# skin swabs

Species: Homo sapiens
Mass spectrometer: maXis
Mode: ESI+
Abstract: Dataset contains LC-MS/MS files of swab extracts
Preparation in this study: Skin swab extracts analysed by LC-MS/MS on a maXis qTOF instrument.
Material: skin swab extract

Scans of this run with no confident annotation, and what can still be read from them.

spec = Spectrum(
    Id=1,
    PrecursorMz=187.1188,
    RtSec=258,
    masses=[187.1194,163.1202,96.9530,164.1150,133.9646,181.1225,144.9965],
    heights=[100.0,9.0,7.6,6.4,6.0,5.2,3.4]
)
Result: Ion formula probably C10H16N2Na+. Another ion of the same compound would help confirm this.

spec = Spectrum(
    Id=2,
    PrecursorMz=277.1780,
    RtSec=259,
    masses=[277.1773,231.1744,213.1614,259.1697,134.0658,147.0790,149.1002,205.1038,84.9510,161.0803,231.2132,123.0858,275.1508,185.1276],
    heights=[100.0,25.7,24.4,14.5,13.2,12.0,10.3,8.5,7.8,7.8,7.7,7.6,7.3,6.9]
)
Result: Ion formula probably C17H25O3+.

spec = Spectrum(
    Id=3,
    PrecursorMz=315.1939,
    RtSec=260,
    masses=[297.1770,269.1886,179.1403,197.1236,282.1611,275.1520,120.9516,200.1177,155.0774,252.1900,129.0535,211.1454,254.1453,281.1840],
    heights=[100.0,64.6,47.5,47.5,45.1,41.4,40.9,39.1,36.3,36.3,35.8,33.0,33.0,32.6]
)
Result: Neutral losses: CH2O2 to 269.1886. Ranked ion formulas (unconfirmed): C15H27N2O5+ 0.08.

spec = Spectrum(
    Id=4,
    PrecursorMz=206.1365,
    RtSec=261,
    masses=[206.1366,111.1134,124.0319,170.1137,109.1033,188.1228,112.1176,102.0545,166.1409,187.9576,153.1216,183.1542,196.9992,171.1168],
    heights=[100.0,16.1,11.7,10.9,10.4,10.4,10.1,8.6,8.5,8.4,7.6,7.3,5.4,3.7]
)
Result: Ion formula probably C9H20NO4+. A better scan would help confirm this.

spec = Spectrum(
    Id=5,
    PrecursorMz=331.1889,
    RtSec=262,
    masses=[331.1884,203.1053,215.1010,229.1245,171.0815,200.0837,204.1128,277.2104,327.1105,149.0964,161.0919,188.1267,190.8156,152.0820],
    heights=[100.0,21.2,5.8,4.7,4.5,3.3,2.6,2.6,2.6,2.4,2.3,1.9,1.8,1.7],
    label=["C20H27O4+ (precursor)","C13H15O2+","","C15H17O2+","C12H11O+","","","","","C10H13O+","","","",""]
)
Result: Likely formula C20H26O4 ([M+H]+, ion C20H27O4+). Confidence 0.81.

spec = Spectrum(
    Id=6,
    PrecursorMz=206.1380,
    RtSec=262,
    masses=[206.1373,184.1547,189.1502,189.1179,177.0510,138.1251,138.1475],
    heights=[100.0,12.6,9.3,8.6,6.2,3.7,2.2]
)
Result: Ion formula probably C9H20NO4+. A better scan would help confirm this.

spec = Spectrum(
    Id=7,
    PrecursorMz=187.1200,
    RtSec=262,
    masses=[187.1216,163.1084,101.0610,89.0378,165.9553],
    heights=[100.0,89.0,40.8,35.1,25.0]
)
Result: Ion formula C10H16N2Na+; adduct and structure open. Another ion of the same compound would help confirm this.

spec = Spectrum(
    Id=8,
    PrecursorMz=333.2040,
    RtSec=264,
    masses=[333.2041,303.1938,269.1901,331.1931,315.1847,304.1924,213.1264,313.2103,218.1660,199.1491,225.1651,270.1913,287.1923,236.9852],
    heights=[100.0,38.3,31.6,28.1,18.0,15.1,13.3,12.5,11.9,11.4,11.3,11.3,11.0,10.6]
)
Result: Ion formula C20H29O4+; adduct and structure open. A better scan would help confirm this.

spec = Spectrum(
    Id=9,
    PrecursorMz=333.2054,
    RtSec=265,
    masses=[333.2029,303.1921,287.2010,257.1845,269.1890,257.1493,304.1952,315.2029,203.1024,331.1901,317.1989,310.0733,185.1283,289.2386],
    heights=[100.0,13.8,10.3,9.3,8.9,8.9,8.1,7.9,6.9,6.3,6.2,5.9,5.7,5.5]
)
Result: Likely formula C20H28O4 ([M+H]+, ion C20H29O4+).

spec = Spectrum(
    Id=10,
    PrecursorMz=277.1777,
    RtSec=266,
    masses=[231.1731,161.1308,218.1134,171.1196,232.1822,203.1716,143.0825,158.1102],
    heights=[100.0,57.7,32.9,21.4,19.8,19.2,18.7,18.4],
    label=["C16H23O+ (loss of CH2O2)","C12H17+","","","","","",""]
)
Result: Ion formula probably C17H25O3+. A better scan would help confirm this. Confidence 0.89.
Candidates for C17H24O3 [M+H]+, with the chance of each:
- 13-Keto-8(14)-Podocarpen-18-oic acid, CC1(C(=O)O)CCCC2(C)C3CCC(=O)C=C3CCC12 0.04
- CC(C)=C1CC(C)(C(=O)O)C23CCCC12CC(=O)CC3 0.04
- O=C1CCCC(C2C3CC(C4CCCC43)C2C(=O)O)C1 0.03
- none of these 0.89

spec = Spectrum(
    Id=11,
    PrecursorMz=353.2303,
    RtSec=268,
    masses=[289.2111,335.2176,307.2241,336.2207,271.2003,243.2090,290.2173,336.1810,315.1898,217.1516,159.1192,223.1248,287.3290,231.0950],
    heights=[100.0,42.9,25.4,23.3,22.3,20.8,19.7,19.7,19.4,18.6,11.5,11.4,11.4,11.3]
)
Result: Ion formula probably C20H33O5+. Much of the strong signal is not assigned to this ion.

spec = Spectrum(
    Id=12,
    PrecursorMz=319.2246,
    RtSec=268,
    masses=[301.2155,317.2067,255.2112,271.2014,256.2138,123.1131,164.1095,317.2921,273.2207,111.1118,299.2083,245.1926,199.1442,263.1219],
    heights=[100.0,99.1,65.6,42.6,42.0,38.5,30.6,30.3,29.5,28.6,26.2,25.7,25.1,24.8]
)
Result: Ion formula probably C20H31O3+. Much of the strong signal is not assigned to this ion.

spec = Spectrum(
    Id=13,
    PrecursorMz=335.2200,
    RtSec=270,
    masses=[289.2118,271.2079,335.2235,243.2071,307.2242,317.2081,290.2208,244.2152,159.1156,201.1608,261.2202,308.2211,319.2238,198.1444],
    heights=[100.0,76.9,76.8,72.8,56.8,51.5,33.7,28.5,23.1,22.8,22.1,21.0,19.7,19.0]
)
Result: Likely formula C20H30O4 ([M+H]+, ion C20H31O4+).

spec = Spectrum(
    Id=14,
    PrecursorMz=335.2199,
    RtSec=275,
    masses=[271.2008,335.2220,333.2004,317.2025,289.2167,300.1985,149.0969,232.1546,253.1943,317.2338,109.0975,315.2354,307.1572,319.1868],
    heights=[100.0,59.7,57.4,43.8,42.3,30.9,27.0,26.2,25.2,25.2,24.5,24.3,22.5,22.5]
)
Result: Ion formula C20H31O4+; adduct and structure open. A better scan would help confirm this. Much of the strong signal is not assigned to this ion.

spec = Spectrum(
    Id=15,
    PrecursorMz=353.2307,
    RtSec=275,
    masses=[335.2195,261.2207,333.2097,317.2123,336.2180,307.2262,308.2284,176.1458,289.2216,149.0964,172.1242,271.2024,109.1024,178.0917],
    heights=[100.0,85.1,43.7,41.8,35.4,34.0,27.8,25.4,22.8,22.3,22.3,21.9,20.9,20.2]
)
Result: Ion formula C20H33O5+; adduct and structure open.
